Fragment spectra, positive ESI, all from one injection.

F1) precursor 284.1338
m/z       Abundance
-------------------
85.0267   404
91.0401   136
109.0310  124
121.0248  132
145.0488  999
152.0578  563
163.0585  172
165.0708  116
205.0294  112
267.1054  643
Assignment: Best ion formula, uncertain: C10H22NO8+. It comes off at 0.5 min.
Assigned peaks: 267.1054: C10H19O8+ (loss of NH3); 163.0585: C6H11O5+; 145.0488: C6H9O4+; 91.0401: C3H7O3+

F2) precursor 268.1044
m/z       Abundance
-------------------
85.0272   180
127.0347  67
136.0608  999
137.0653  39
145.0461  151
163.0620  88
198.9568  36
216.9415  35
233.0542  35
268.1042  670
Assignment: Tentatively Adenosine, Nc1ncnc2c1ncn2C1OC(CO)C(O)C1O or a related isomer (C10H13N5O4, [M+H]+). It comes off at 0.5 min.
Candidates for C10H13N5O4 [M+H]+, with the chance of each: Adenosine, Nc1ncnc2c1ncn2C1OC(CO)C(O)C1O (0.50); something else (0.50)
Assigned peaks: 268.1042: precursor; 163.0620: C7H7N4O+

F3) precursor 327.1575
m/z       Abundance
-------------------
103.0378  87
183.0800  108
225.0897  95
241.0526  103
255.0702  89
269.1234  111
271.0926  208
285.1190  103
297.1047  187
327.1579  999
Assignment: Best ion formula, uncertain: C20H23O4+. This scan alone may not settle the call. It comes off at 1.2 min.

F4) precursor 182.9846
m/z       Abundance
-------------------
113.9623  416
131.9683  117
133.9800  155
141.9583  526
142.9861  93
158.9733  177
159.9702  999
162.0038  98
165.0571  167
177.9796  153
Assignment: Reads as inorganic or metal-containing ion. This scan alone may not settle the call. It comes off at 0.5 min.

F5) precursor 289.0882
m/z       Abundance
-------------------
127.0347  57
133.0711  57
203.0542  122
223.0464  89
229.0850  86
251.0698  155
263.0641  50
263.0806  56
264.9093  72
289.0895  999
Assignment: Ion formula C10H18NaO8+; adduct and structure open. This scan alone may not settle the call. It comes off at 0.5 min.

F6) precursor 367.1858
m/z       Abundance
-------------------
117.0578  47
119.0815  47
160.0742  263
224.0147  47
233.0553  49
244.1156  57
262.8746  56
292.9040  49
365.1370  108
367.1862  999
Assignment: Ion formula C18H27N2O6+; adduct and structure open. This scan alone may not settle the call. It comes off at 0.7 min.

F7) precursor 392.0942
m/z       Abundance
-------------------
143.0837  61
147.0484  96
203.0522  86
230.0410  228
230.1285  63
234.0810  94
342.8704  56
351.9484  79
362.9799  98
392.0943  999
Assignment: Ion formula C16H19NNaO9+; adduct and structure open. This scan alone may not settle the call. It comes off at 1.1 min.

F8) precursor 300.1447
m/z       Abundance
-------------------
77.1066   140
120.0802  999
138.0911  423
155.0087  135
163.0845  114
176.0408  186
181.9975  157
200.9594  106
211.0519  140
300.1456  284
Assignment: Best ion formula, uncertain: C14H22NO6+. This scan alone may not settle the call. It comes off at 0.8 min.
Candidates for C14H21NO6 [M+H]+, with the chance of each: CC(=O)OC1CN2CCCC(OC(C)=O)C2C1OC(C)=O (0.11); something else (0.89)
Assigned peaks: 300.1456: precursor; 138.0911: C8H12NO+; 120.0802: C8H10N+

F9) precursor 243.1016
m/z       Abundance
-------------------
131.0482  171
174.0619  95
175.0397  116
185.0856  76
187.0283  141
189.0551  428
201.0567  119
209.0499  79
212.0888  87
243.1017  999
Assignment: Ion formula C15H15O3+; adduct and structure open. It comes off at 0.6 min.

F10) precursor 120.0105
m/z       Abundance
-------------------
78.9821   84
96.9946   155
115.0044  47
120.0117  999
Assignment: Best ion formula, uncertain: C3H6NO2S+. This scan alone may not settle the call. It comes off at 0.6 min.

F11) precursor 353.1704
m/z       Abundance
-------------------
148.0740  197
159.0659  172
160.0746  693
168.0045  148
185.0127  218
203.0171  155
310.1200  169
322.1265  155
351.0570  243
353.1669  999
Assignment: Tentatively CNCCc1c[nH]c2ccc(OC3OC(CO)C(O)C(O)C3O)cc12 or a related isomer (C17H24N2O6, [M+H]+). This scan alone may not settle the call. It comes off at 0.6 min.
Candidates for C17H24N2O6 [M+H]+, with the chance of each: CNCCc1c[nH]c2ccc(OC3OC(CO)C(O)C(O)C3O)cc12 (0.58); CNCCc1c[nH]c2cc(OC3OC(CO)C(O)C(O)C3O)ccc12 (in silico) (0.03); something else (0.39)
Assigned peaks: 353.1669: precursor; 322.1265: C16H20NO6+ (loss of CH5N); 160.0746: C10H10NO+; 159.0659: C7H11O4+

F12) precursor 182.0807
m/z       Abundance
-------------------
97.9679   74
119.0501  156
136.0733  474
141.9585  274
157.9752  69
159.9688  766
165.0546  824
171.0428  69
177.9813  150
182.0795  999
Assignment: Ion formula C9H12NO3+; adduct and structure open. It comes off at 0.5 min.

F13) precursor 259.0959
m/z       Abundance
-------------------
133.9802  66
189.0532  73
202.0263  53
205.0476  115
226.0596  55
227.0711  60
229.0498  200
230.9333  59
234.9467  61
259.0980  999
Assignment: Best ion formula, uncertain: C15H15O4+. It comes off at 0.9 min.

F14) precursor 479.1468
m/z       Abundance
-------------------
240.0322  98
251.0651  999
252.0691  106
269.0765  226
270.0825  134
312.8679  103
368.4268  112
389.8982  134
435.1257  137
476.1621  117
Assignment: Ion formula C28H24NaO6+; adduct and structure open. This scan alone may not settle the call. Much of the strong signal is not assigned to this ion. It comes off at 1.2 min.

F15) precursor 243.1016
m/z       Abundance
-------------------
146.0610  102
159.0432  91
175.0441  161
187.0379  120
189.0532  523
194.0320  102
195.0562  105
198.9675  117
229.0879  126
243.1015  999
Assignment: Ion formula C15H15O3+; adduct and structure open. It comes off at 1.2 min.

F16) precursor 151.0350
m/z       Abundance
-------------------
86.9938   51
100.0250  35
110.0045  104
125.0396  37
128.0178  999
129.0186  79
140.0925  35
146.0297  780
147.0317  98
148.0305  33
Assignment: Probably not a sample metabolite as such: magnesium adduct ion, MgC5H7N2O2+. It comes off at 0.3 min.

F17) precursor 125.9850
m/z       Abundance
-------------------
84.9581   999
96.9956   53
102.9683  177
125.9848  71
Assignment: Probably not a sample metabolite as such: calcium adduct ion, CaC3H4NO2+. This scan alone may not settle the call. It comes off at 1.0 min.

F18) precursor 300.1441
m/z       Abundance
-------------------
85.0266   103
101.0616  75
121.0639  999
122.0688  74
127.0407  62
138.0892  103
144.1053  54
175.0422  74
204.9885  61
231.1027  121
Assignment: Ion formula C14H22NO6+; adduct and structure open. This scan alone may not settle the call. It comes off at 0.3 min.
Assigned peaks: 121.0639: C8H9O+

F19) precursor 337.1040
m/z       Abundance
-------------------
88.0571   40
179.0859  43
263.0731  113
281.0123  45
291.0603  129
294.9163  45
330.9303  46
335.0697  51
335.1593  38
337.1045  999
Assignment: Best ion formula, uncertain: C16H21N2O2S2+. This scan alone may not settle the call. It comes off at 0.6 min.

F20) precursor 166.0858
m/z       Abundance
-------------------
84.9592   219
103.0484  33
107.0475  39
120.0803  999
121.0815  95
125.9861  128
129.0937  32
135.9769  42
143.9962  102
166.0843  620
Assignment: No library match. Tentative formulas, best first: C9H12NO2+ 0.61. If right, neutral C9H11NO2, [M+H]+. Precursor loses CH2O2 to 120.0803. It comes off at 0.7 min.

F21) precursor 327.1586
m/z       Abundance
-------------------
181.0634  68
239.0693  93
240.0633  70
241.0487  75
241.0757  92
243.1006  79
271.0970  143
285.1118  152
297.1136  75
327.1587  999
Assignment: Best ion formula, uncertain: C20H23O4+. It comes off at 0.6 min.

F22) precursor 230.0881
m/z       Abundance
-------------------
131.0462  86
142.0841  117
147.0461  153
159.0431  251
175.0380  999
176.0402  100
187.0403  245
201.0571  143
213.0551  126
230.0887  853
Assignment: Ion C14H13O3+, likely [M+H]+ of C14H12O3; structure open. What was isolated is the M+1 isotope of that ion. It comes off at 0.6 min.

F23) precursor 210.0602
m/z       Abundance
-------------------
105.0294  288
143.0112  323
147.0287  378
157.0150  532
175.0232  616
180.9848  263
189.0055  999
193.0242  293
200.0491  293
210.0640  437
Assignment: Ion formula C6H12NO7+; adduct and structure open. This scan alone may not settle the call. Much of the strong signal is not assigned to this ion. It comes off at 0.3 min.

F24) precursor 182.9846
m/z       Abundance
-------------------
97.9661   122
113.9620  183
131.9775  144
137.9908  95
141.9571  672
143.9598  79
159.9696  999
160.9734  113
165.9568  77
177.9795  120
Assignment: Reads as inorganic or metal-containing ion. It comes off at 1.2 min.

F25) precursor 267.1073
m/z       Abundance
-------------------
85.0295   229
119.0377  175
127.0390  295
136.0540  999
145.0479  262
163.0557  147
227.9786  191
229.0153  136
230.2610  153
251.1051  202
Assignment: Ion formula C10H19O8+; adduct and structure open. This scan alone may not settle the call. Much of the strong signal is not assigned to this ion. It comes off at 0.4 min.

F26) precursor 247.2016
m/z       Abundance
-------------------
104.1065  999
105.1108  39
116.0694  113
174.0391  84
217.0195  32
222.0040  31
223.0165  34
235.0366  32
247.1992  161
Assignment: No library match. Tentative formulas, best first: C12H27N2O3+ 0.13. Small ions: 116.0694 C5H10NO2+, 104.1065 C5H14NO+. Possible markers: 104.1065 (choline). It comes off at 0.3 min.

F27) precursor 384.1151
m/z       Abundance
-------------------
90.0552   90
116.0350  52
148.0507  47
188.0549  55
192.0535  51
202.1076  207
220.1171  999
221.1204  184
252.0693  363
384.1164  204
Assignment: Ion formula C14H18N5O8+; adduct and structure open. It comes off at 1.2 min.

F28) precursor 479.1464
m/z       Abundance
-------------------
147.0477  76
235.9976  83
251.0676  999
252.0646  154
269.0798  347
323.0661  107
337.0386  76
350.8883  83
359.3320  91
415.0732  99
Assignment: Best ion formula, uncertain: C28H24NaO6+. This scan alone may not settle the call. It comes off at 0.9 min.
Assigned peaks: 323.0661: C20H12NaO3+; 251.0676: C14H12NaO3+

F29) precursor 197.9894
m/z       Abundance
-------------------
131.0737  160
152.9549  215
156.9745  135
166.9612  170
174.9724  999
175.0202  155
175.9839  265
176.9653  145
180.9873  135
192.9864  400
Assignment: Reads as inorganic or metal-containing ion. This scan alone may not settle the call. It comes off at 0.8 min.

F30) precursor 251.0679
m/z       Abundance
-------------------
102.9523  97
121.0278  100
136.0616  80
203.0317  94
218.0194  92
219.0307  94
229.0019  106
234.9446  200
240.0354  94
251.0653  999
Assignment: Ion formula C14H12NaO3+; adduct and structure open. This ion alone may not settle the call. It comes off at 0.5 min.

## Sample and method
Species: Citrus sinensis
Acquired on: maXis 4G
Preparation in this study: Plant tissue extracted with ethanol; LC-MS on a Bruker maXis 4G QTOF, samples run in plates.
Material: Roots
Hlb disease rating: 5
Strain: Valencia
Genotype: rootstock: Swingle
Health: Sick
Data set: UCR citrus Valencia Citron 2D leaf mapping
